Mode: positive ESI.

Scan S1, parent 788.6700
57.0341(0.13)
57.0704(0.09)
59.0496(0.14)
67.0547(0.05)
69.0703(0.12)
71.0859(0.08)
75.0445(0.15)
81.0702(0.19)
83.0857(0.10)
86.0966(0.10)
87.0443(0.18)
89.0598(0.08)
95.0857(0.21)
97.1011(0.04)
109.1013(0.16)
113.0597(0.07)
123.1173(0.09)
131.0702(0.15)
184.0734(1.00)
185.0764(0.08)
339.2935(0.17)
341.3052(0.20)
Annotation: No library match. Formula: undetermined. Small ions: 123.1173 C9H15+, 109.1013 C8H13+, 95.0857 C7H11+, 89.0598 C4H9O2+, 87.0443 C4H7O2+, 86.0966 C5H12N+, 83.0857 C6H11+, 81.0702 C6H9+, 75.0445 C3H7O2+, 71.0859 C5H11+, 69.0703 C5H9+, 59.0496 C3H7O+, 57.0704 C4H9+, 57.0341 C3H5O+. Elutes at 5.7 min.

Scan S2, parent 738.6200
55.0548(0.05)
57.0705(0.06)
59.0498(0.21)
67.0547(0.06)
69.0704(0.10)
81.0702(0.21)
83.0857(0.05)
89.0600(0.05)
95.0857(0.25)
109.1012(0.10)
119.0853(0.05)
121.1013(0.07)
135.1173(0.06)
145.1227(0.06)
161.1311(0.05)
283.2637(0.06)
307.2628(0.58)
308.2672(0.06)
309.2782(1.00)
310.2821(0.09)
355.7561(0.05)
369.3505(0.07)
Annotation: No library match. Ranked ion formulas (unconfirmed): C51H80NO2+ 0.23. Small ions: 135.1173 C10H15+, 121.1013 C9H13+, 119.0853 C9H11+, 109.1012 C8H13+, 95.0857 C7H11+, 89.0600 C4H9O2+, 83.0857 C6H11+, 81.0702 C6H9+, 69.0704 C5H9+, 67.0547 C5H7+, 59.0498 C3H7O+, 57.0705 C4H9+, 55.0548 C4H7+. Elutes at 6.1 min.

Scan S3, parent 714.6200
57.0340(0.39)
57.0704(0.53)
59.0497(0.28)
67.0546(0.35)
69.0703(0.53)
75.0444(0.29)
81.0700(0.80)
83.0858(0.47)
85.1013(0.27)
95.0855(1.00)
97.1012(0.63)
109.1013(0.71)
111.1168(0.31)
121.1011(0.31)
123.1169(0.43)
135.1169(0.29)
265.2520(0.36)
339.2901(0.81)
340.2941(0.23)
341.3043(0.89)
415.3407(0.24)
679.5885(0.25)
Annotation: [M+NH4]+ of C42H80O7; a weak lead is CCCCCCCCC=CCCCCCCCC(=O)OCC(COC(=O)CCCCCCCCCCCCCCCCC)OCC(O)CO or something close to it. Confidence 0.51. Elutes at 6.3 min.
Peak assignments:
  679.5885 C42H79O6+
  415.3407 C24H47O5+
  341.3043 C21H41O3+
  339.2901 C21H39O3+
  265.2520 C18H33O+
  135.1169 C10H15+
  123.1169 C9H15+
  121.1011 C9H13+
  111.1168 C8H15+
  109.1013 C8H13+
  97.1012 C7H13+
  95.0855 C7H11+
  85.1013 C6H13+
  83.0858 C6H11+
  81.0700 C6H9+
  75.0444 C3H7O2+
  69.0703 C5H9+
  67.0546 C5H7+
  59.0497 C3H7O+
  57.0704 C4H9+
  57.0340 C3H5O+

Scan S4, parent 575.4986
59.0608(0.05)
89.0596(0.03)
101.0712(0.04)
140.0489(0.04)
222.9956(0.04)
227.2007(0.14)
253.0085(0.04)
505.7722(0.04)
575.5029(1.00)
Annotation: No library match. Ranked ion formulas (unconfirmed): C32H67N2O6+ 0.10. Small ions: 101.0712 C4H9N2O+, 89.0596 C4H9O2+, 59.0608 C2H7N2+. Possible markers: 89.0596 (polyethylene glycol unit). Elutes at 6.7 min.

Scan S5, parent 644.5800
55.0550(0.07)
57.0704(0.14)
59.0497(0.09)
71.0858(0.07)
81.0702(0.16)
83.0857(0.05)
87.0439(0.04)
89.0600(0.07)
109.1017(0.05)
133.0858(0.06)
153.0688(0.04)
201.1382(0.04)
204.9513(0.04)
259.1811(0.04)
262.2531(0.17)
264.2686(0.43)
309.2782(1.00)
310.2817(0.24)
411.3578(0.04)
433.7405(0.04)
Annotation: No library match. Ranked ion formulas (unconfirmed): C38H78NO6+ 0.40. Small ions: 89.0600 C4H9O2+, 83.0857 C6H11+, 81.0702 C6H9+, 71.0858 C5H11+, 59.0497 C3H7O+, 57.0704 C4H9+, 55.0550 C4H7+. Elutes at 6.1 min.

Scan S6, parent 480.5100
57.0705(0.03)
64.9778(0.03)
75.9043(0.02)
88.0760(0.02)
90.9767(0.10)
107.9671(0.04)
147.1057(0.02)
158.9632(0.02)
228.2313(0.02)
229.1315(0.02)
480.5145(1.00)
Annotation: Likely inorganic or metal-containing ion. Confidence 0.80. Elutes at 7.1 min.

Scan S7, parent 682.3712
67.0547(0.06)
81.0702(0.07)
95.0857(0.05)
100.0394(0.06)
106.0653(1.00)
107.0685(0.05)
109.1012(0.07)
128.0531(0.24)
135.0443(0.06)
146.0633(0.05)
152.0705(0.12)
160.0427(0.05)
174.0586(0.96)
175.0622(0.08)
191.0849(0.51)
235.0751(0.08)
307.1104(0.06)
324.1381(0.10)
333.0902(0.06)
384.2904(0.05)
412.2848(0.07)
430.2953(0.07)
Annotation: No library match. Formula: undetermined. Small ions: 109.1012 C8H13+, 106.0653 C7H8N+, 100.0394 C4H6NO2+, 95.0857 C7H11+, 81.0702 C6H9+, 67.0547 C5H7+. Elutes at 3.0 min.

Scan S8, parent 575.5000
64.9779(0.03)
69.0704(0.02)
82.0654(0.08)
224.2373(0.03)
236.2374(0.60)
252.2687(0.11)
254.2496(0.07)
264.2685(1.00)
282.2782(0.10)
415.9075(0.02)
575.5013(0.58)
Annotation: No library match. Ranked ion formulas (unconfirmed): C32H67N2O6+ 0.40. Small ions: 82.0654 C5H8N+. Elutes at 7.1 min.

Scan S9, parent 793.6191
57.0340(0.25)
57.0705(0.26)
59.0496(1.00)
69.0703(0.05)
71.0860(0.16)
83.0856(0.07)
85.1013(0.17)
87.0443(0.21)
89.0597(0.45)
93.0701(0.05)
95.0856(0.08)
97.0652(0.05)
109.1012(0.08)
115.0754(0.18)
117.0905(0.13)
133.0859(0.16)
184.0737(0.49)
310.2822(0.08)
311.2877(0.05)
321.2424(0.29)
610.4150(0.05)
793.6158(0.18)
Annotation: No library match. Formula: undetermined. Small ions: 109.1012 C8H13+, 95.0856 C7H11+, 89.0597 C4H9O2+, 87.0443 C4H7O2+, 85.1013 C6H13+, 83.0856 C6H11+, 71.0860 C5H11+, 59.0496 C3H7O+, 57.0705 C4H9+, 57.0340 C3H5O+. Possible markers: 89.0597 (polyethylene glycol unit). Elutes at 5.7 min.

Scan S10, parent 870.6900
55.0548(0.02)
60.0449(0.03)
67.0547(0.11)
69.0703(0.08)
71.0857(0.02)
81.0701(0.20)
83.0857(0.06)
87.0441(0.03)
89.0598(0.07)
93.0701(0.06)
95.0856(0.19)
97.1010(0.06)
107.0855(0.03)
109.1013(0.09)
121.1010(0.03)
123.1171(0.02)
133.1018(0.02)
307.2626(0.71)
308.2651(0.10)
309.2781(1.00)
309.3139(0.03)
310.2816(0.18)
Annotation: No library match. Formula: undetermined. Small ions: 109.1013 C8H13+, 97.1010 C7H13+, 95.0856 C7H11+, 93.0701 C7H9+, 89.0598 C4H9O2+, 83.0857 C6H11+, 81.0701 C6H9+, 69.0703 C5H9+, 67.0547 C5H7+. Elutes at 5.6 min.

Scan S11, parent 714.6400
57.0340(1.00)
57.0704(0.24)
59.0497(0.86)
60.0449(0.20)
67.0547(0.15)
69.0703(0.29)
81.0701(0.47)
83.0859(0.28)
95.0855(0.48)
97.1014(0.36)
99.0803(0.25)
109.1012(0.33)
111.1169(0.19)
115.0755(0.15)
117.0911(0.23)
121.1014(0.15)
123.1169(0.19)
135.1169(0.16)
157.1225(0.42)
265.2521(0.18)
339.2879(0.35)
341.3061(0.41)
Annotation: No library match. Ranked ion formulas (unconfirmed): C46H84NO4+ 0.68. If C46H84NO4+: assigned ions: 341.3061 C21H41O3+, 339.2879 C21H39O3+, 265.2521 C18H33O+, 157.1225 C9H17O2+, 135.1169 C10H15+, 123.1169 C9H15+, 121.1014 C9H13+, 117.0911 C6H13O2+, 115.0755 C6H11O2+, 111.1169 C8H15+, 109.1012 C8H13+, 99.0803 C6H11O+, 97.1014 C7H13+, 95.0855 C7H11+, 83.0859 C6H11+, 81.0701 C6H9+, 69.0703 C5H9+, 67.0547 C5H7+, 59.0497 C3H7O+, 57.0704 C4H9+, 57.0340 C3H5O+. Elutes at 6.1 min.

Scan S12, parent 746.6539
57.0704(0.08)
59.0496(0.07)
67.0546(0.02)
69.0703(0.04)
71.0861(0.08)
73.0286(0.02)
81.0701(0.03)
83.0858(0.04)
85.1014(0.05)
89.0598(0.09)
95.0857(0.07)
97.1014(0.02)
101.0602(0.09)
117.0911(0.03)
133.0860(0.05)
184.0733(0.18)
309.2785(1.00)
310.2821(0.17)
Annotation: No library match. Ranked ion formulas (unconfirmed): C43H88NO8+ 0.34. Small ions: 101.0602 C5H9O2+, 95.0857 C7H11+, 89.0598 C4H9O2+, 85.1014 C6H13+, 71.0861 C5H11+, 59.0496 C3H7O+, 57.0704 C4H9+. Elutes at 5.9 min.

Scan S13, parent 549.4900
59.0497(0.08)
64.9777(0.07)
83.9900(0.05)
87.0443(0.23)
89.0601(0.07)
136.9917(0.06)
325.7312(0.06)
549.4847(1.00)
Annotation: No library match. Ranked ion formulas (unconfirmed): C35H65O4+ 0.16. Small ions: 89.0601 C4H9O2+, 87.0443 C4H7O2+, 59.0497 C3H7O+. Possible markers: 89.0601 (polyethylene glycol unit). Elutes at 6.7 min.

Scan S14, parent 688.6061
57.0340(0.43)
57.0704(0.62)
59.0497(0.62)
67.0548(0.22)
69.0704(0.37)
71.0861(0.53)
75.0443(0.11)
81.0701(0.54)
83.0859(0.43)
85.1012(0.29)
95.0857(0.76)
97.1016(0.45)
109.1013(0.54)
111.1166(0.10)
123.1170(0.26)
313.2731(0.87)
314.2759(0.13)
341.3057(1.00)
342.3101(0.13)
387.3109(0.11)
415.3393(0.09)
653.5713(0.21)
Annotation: C40H82NO7+; most likely C40H78O7 as [M+NH4]+. No structure assigned. This scan alone may not settle the call. Confidence 0.80. Elutes at 6.2 min.
Structure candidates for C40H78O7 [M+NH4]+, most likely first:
  6% CCCCCCCCCCCCCCCCCC(=O)OCC(O)COCC(O)COC(=O)CCCCCCCCCCCCCCC (in silico)
  4% CCCCCCCCCCCCCCCCCC(=O)OCC(CO)OC(CO)COC(=O)CCCCCCCCCCCCCCC
  3% CC(C)CCCCCCCCCCCCCCC(=O)OCC(O)COCC(O)COC(=O)CCCCCCCCCCCCC(C)C (in silico)
  87% not listed
Peak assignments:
  653.5713 C40H77O6+
  387.3109 C22H43O5+
  341.3057 C21H41O3+
  313.2731 C19H37O3+
  123.1170 C9H15+
  111.1166 C8H15+
  109.1013 C8H13+
  97.1016 C7H13+
  95.0857 C7H11+
  85.1012 C6H13+
  83.0859 C6H11+
  81.0701 C6H9+
  75.0443 C3H7O2+
  71.0861 C5H11+
  69.0704 C5H9+
  67.0548 C5H7+
  59.0497 C3H7O+
  57.0704 C4H9+
  57.0340 C3H5O+

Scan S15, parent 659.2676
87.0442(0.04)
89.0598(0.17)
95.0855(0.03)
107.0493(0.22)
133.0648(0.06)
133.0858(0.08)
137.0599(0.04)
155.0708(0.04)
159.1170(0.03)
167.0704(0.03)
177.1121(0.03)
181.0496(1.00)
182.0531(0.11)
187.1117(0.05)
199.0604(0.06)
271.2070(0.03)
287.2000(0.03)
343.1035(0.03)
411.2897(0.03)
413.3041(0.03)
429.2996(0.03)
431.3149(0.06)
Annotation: C34H43O13+; most likely C34H42O13 as [M+H]+. No structure assigned. Confidence 0.82. Elutes at 2.6 min.
Structure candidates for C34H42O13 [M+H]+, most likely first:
  17% COc1cc(C(=O)OCC2OC(OC(CCc3ccc(O)cc3)CC(O)CCc3ccc(O)cc3)C(O)C(O)C2O)cc(OC)c1O (in silico)
  83% not listed
Peak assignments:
  199.0604 C9H11O5+
  187.1117 C13H15O+
  181.0496 C9H9O4+
  155.0708 C8H11O3+
  133.0858 C6H13O3+
  133.0648 C9H9O+
  107.0493 C7H7O+
  89.0598 C4H9O2+

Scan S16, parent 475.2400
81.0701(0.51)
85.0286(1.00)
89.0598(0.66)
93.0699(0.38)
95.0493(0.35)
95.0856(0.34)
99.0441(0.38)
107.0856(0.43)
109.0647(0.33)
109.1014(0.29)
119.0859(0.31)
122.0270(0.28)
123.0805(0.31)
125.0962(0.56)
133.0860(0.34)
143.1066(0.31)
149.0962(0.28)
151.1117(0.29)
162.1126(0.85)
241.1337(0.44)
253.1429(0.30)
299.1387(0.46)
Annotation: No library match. Formula: undetermined. Small ions: 119.0859 C9H11+, 109.1014 C8H13+, 107.0856 C8H11+, 95.0856 C7H11+, 93.0699 C7H9+, 89.0598 C4H9O2+, 85.0286 C4H5O2+, 81.0701 C6H9+. Possible markers: 89.0598 (polyethylene glycol unit). Elutes at 2.6 min.

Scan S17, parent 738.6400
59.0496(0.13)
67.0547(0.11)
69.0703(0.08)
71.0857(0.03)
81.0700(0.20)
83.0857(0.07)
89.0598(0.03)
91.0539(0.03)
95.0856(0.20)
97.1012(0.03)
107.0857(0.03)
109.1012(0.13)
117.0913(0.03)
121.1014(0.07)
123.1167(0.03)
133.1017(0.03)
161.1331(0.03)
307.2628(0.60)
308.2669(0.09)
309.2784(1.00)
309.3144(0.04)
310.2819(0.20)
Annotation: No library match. Ranked ion formulas (unconfirmed): C48H84NO4+ 0.46. Small ions: 121.1014 C9H13+, 109.1012 C8H13+, 95.0856 C7H11+, 83.0857 C6H11+, 81.0700 C6H9+, 69.0703 C5H9+, 67.0547 C5H7+, 59.0496 C3H7O+. Elutes at 6.1 min.

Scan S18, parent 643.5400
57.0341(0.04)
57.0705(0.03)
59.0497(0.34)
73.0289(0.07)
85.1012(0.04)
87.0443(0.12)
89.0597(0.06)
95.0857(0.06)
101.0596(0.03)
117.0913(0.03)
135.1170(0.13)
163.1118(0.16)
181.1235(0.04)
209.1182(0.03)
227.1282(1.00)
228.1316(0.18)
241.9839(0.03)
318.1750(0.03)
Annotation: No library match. Formula: undetermined. Small ions: 135.1170 C10H15+, 95.0857 C7H11+, 89.0597 C4H9O2+, 87.0443 C4H7O2+, 73.0289 C3H5O2+, 59.0497 C3H7O+. Elutes at 6.8 min.

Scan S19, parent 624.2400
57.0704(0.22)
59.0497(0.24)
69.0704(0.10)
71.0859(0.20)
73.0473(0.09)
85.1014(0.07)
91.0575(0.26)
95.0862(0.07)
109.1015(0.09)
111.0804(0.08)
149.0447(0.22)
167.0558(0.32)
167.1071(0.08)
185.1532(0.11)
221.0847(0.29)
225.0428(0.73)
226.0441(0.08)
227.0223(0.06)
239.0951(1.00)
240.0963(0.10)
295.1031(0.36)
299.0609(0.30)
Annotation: Likely siloxane background ion. Confidence 0.95. Elutes at 6.0 min.

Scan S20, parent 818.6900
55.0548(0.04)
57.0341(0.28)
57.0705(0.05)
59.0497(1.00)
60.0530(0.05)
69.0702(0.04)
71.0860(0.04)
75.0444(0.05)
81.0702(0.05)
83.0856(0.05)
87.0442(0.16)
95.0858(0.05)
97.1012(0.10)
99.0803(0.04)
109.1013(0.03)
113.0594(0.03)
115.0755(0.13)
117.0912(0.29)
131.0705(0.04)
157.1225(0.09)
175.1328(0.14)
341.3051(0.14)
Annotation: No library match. Formula: undetermined. Small ions: 97.1012 C7H13+, 87.0442 C4H7O2+, 81.0702 C6H9+, 59.0497 C3H7O+, 57.0341 C3H5O+. Elutes at 6.1 min.

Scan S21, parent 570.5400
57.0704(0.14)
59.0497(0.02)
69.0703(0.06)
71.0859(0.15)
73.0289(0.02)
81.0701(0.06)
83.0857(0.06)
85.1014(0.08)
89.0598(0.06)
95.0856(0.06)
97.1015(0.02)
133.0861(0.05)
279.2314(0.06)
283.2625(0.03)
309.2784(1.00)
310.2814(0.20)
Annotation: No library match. Formula: undetermined. Small ions: 95.0856 C7H11+, 89.0598 C4H9O2+, 85.1014 C6H13+, 83.0857 C6H11+, 81.0701 C6H9+, 71.0859 C5H11+, 69.0703 C5H9+, 57.0704 C4H9+. Elutes at 6.4 min.

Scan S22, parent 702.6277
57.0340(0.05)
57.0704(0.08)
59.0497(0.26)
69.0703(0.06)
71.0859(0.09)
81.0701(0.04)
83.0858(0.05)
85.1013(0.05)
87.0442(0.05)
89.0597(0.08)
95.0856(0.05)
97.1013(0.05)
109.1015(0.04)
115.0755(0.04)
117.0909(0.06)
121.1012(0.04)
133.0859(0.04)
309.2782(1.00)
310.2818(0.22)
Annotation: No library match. Ranked ion formulas (unconfirmed): C41H84NO7+ 0.29. Small ions: 89.0597 C4H9O2+, 87.0442 C4H7O2+, 83.0858 C6H11+, 71.0859 C5H11+, 69.0703 C5H9+, 59.0497 C3H7O+, 57.0704 C4H9+. Elutes at 5.8 min.

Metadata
Organism: Homo sapiens
Mass spectrometer: Q Exactive
Method: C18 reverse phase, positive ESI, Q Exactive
Extract: ethanol-water (9:1)
Time: day 4
Material: feces
Tags: SEED, untargeted metabolomics, fecal
